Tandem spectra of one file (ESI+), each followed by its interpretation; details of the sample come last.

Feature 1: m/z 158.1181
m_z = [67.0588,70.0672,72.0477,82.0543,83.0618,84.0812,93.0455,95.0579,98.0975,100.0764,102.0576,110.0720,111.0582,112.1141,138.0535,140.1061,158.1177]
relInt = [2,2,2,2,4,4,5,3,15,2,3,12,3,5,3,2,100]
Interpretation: Tentative composition C8H16NO2+. Elutes at 0.3 min.

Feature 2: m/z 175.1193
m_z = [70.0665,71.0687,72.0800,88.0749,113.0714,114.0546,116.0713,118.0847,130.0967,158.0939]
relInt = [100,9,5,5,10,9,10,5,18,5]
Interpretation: Likely Arginine, NC(N)=NCCCC(N)C(=O)O (C6H14N4O2, [M+H]+). Elutes at 0.3 min.

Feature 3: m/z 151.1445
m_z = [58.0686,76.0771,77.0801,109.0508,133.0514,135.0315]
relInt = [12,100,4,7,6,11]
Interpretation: Tentative composition C6H19N2O2+. The call may need more than this one scan. Elutes at 0.3 min.

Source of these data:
Species: Mus musculus
MS platform: maXis
Preparation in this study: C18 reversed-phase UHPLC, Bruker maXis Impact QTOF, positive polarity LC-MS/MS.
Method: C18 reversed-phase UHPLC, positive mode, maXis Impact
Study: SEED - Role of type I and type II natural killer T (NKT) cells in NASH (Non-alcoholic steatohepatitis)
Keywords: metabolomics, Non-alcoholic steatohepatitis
